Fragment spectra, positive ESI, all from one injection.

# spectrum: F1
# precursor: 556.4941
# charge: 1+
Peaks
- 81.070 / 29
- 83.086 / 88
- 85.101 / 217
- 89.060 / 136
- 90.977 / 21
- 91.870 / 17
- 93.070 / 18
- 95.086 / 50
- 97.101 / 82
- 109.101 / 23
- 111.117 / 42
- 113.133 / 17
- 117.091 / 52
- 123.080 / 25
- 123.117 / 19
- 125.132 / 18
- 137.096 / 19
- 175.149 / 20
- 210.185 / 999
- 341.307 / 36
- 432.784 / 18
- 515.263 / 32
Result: Assigned ions: 210.185 C13H24NO+, 97.101 C7H13+, 85.101 C6H13+, 83.086 C6H11+. Tentative composition C33H66NO5+. Observed at 13.0 min.

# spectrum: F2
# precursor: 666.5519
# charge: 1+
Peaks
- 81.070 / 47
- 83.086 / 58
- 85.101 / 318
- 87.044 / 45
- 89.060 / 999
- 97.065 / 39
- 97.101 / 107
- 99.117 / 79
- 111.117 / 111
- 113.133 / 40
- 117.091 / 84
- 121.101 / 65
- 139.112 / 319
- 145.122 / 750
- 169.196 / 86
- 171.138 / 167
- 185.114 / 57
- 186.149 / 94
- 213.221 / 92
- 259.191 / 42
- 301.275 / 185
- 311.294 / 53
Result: Assigned ions: 301.275 C18H37O3+, 171.138 C10H19O2+, 145.122 C8H17O2+, 139.112 C9H15O+, 111.117 C8H15+, 85.101 C6H13+. Tentative composition C36H76NO9+. Observed at 12.8 min.

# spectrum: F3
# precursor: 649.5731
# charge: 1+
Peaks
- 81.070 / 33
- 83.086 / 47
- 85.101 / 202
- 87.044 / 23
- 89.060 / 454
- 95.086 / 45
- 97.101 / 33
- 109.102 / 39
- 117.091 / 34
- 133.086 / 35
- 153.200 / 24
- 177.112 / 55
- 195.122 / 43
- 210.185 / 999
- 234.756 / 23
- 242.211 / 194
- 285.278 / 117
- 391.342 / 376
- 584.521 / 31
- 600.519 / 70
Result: Low-mass fragments fit 89.060 C4H9O2+, 85.101 C6H13+. Ranked ion formulas (unconfirmed): C36H77N2O7+, score 0.42. Observed at 12.9 min.

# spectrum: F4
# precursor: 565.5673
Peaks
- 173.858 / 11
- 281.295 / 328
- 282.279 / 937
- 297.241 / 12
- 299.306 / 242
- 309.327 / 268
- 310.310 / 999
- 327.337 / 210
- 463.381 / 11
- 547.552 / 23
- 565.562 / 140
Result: Peaks explained: 310.310 C20H40NO+, 282.279 C18H36NO+. Likely N-[2-(hexadecanoylamino)ethyl]octadecanamide, CCCCCCCCCCCCCCCCCC(=O)NCCNC(=O)CCCCCCCCCCCCCCC or a close isomer (C36H72N2O2, [M+H]+). Observed at 13.1 min.
Candidates for C36H72N2O2 [M+H]+, with the chance of each: 73% N-[2-(hexadecanoylamino)ethyl]octadecanamide, CCCCCCCCCCCCCCCCCC(=O)NCCNC(=O)CCCCCCCCCCCCCCC | 27% something else

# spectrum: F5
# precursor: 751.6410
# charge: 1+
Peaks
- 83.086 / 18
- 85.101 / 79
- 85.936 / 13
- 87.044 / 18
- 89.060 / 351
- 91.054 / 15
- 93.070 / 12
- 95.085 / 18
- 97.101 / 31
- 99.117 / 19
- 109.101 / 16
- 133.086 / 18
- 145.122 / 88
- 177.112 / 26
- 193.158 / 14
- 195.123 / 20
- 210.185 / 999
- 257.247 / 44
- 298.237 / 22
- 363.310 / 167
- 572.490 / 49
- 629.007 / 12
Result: Low-mass fragments fit 89.060 C4H9O2+, 85.101 C6H13+. Observed at 12.8 min.

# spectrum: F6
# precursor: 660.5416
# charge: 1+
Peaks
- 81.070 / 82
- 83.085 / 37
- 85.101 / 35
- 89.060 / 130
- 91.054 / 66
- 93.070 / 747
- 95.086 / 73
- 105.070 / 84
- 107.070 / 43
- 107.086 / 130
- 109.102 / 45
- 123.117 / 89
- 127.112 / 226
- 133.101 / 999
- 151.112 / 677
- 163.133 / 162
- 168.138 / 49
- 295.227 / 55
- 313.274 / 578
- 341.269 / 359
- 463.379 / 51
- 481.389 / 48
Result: Fragment formulas: 313.274 C19H37O3+, 151.112 C10H15O+, 133.101 C10H13+, 93.070 C7H9+. C37H74NO8+; most likely C37H70O8 as [M+NH4]+. No structure assigned. Observed at 12.8 min.

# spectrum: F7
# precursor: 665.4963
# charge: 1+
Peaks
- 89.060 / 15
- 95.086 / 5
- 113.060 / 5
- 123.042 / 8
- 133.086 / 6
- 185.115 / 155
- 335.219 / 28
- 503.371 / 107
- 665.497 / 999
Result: C37H70NaO8+; most likely C37H70O8 as [M+Na]+. No structure assigned. This ion alone may not settle the call. Observed at 12.7 min.

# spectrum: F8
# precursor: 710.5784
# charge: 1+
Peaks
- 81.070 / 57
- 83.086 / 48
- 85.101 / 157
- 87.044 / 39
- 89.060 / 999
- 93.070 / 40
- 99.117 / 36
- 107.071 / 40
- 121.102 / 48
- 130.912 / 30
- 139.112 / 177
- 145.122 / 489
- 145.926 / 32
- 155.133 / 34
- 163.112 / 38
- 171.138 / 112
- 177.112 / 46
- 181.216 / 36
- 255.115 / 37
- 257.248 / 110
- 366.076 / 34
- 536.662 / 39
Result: Low-mass fragments fit 171.138 C10H19O2+, 145.122 C8H17O2+, 139.112 C9H15O+, 89.060 C4H9O2+, 85.101 C6H13+. Ranked ion formulas (unconfirmed): C38H80NO10+, score 0.42. Observed at 12.7 min.

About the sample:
Mass spectrometer: Q Exactive
Sample metadata: run type: blank
Data set: DOM - Patagonia Fjord
